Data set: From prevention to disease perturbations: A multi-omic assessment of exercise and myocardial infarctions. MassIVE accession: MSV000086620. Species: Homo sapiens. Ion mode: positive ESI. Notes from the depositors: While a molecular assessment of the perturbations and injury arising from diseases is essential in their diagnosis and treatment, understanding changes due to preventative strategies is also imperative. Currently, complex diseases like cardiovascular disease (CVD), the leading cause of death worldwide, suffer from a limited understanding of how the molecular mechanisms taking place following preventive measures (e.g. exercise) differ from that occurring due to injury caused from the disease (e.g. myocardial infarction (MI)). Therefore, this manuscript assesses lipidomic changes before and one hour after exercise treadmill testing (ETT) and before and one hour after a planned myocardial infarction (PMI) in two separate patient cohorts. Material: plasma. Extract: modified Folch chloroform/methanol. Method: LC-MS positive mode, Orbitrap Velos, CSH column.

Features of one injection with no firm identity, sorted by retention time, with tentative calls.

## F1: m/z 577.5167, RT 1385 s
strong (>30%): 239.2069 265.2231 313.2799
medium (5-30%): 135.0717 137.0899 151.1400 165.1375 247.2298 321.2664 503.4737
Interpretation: Composition C37H69O4+; not identified further. A better scan would help confirm this. Some main peaks are unassigned, so the spectrum may be mixed.

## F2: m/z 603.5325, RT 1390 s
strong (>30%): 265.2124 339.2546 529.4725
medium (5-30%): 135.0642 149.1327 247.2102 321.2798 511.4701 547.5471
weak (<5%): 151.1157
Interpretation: Ion formula probably C39H71O4+.

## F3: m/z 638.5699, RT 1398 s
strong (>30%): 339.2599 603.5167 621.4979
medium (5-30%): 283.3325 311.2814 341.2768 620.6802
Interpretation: Ion formula probably C39H76NO5+. Some main peaks are unassigned, so the spectrum may be mixed.

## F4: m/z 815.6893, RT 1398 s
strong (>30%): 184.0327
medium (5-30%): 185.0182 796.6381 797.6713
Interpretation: Ion formula probably C47H94N2O6P+. The selected precursor is its M+2 isotope peak.

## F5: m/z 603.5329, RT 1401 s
strong (>30%): 95.0852 [C7H11+] 109.1010 [C8H13+] 236.2372 237.2405 603.5339 [precursor]
medium (5-30%): 97.1008 [C7H13+] 121.1010 [C9H13+] 135.1168 [C10H15+] 254.2477 265.2531 [C18H33O+]
Interpretation: Composition C39H71O4+; not identified further. Class: Glycerolipids. Confidence 0.94.

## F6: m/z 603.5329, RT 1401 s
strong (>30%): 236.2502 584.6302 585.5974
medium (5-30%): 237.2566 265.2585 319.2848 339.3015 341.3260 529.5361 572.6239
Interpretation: Ion formula probably C39H71O4+. Some main peaks are unassigned, so the spectrum may be mixed.

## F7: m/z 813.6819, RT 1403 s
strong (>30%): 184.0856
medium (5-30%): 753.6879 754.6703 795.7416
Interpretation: Likely the lipid SM 42:2;O2 (C47H93N2O6P, [M+H]+). Confidence 0.72.

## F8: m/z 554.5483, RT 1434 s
strong (>30%): 270.2790 [C17H36NO+] 311.2943 [C20H39O2+] 554.5504 [precursor]
medium (5-30%): 283.2632 [C18H35O2+] 298.3102 [C19H40NO+]
weak (<5%): 288.2896 [C17H38NO2+]
Interpretation: Ion formula probably C35H72NO3+. A better scan would help confirm this. Confidence 0.80.

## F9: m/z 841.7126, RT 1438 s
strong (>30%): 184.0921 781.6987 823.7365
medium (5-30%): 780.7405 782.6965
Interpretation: Ion formula probably C49H98N2O6P+. A better scan would help confirm this. Some main peaks are unassigned, so the spectrum may be mixed.

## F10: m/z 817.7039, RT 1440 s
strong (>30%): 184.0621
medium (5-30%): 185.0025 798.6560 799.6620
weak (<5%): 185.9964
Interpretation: Ion formula probably C47H96N2O6P+. The selected precursor is its M+2 isotope peak.

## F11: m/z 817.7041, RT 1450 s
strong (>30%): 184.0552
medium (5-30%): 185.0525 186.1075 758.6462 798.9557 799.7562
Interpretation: Ion formula probably C47H96N2O6P+. The selected precursor is its M+2 isotope peak.

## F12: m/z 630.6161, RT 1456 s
strong (>30%): 264.2767 612.5850 [C42H76O2+•]
medium (5-30%): 282.2806 600.5731 [C40H74NO2+ (C2H6 lost)]
Interpretation: Tentatively the lipid Cer 42:2;O2 (C42H81NO3, [M+H-H2O]+). A better scan would help confirm this. Confidence 0.63.

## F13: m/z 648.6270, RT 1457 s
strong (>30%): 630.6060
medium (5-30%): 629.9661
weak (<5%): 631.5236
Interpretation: Reads as inorganic or metal-containing ion. Confidence 0.65.

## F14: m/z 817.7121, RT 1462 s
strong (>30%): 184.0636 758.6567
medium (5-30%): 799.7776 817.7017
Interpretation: Ion formula probably C47H98N2O6P+. A better scan would help confirm this.

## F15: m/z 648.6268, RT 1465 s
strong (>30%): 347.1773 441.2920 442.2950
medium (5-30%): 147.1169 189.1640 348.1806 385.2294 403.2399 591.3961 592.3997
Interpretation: Composition C42H82NO3+; not identified further. A better scan would help confirm this.

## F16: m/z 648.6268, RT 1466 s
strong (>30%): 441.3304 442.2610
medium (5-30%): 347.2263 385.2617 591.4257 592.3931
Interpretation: Composition C42H82NO3+; not identified further. A better scan would help confirm this.

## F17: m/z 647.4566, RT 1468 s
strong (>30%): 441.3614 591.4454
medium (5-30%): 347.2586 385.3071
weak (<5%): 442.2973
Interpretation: Composition C42H64O3P+; not identified further. A better scan would help confirm this.

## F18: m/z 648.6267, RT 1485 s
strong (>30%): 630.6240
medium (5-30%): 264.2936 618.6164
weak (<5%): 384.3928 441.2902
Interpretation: Composition C42H82NO3+; not identified further. A better scan would help confirm this.

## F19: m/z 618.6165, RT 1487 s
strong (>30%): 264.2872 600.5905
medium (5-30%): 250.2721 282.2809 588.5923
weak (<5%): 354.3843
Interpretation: Composition C41H80NO2+; not identified further. A better scan would help confirm this. Some main peaks are unassigned, so the spectrum may be mixed.

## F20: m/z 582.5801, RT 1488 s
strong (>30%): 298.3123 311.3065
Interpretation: Composition C37H76NO3+; not identified further. A better scan would help confirm this.

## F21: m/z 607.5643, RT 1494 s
strong (>30%): 607.5651 [precursor]
medium (5-30%): 95.0852 [C7H11+] 97.1009 [C7H13+] 109.1010 [C8H13+] 111.1167 [C8H15+] 123.1168 [C9H15+] 137.1325 [C10H17+] 267.2682 [C18H35O+]
weak (<5%): 249.2578 [C18H33+] 268.2997
Interpretation: Composition C39H75O4+; not identified further. Confidence 1.00.

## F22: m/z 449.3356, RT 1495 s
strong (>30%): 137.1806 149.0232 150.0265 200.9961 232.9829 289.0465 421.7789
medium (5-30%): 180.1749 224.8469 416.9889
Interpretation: Ion formula probably C26H45N2O4+.

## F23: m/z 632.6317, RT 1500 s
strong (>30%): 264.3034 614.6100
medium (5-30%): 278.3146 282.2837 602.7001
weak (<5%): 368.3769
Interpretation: Ion formula probably C42H82NO2+. A better scan would help confirm this. Some main peaks are unassigned, so the spectrum may be mixed.

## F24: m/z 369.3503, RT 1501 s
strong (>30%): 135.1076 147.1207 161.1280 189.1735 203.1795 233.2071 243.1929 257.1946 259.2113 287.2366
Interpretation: Ion formula probably C27H45+. A better scan would help confirm this. Some main peaks are unassigned, so the spectrum may be mixed.

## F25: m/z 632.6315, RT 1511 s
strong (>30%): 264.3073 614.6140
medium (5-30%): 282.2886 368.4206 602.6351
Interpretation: Ion formula probably C42H82NO2+. A better scan would help confirm this.

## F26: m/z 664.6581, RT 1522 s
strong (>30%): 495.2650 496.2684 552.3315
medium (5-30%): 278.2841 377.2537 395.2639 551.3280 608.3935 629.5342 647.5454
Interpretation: Ion formula probably C43H86NO3+. Some main peaks are unassigned, so the spectrum may be mixed.

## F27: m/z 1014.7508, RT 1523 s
strong (>30%): 669.5249 [C46H69O3+] 695.5491 [C44H73NO5+•]
medium (5-30%): 385.2862 997.8218
Interpretation: Ion formula probably C67H100NO6+. A better scan would help confirm this. Confidence 0.90.

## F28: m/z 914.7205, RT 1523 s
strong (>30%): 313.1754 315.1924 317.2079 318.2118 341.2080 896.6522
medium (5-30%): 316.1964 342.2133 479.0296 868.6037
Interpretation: Ion formula probably C59H96NO6+.

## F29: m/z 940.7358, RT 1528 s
strong (>30%): 91.0540 [C7H7+] 317.2082 318.2126 337.2722 [C21H37O3+] 621.4852 [C41H65O4+]
medium (5-30%): 95.0850 [C7H11+] 117.0698 [C9H9+] 119.0850 [C9H11+] 161.1318 [C12H17+] 201.1630 [C15H21+]
Interpretation: Composition C61H98NO6+; not identified further. Confidence 0.98.

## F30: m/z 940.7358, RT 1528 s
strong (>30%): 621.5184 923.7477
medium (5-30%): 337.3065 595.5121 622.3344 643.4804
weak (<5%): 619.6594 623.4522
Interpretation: Ion formula probably C61H98NO6+.

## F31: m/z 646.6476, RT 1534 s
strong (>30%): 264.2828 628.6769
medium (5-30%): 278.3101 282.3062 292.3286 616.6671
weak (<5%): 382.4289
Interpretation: Composition C43H84NO2+; not identified further. A better scan would help confirm this. Some main peaks are unassigned, so the spectrum may be mixed.

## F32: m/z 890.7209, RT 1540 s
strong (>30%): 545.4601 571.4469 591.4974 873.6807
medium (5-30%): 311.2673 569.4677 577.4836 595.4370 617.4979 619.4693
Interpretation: Composition C57H96NO6+; not identified further.

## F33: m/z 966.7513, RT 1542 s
strong (>30%): 621.5325 [C38H71NO5+•] 622.4735 [C44H62O2+•] 647.5414 648.4713 949.7690 950.7226 [C62H96NO6+ (CH4 lost)]
medium (5-30%): 337.3132 623.4326 [C42H57NO3+•] 649.4101 951.6802
Interpretation: Ion formula probably C63H100NO6+. Confidence 0.76.

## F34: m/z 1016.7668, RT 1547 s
strong (>30%): 671.5038 [C45H67O4+] 695.5151 [C51H67O+]
medium (5-30%): 385.2488 999.7642 [C67H101NO5+•]
weak (<5%): 669.5513 697.5182
Interpretation: Ion formula probably C67H102NO6+. Confidence 0.79.
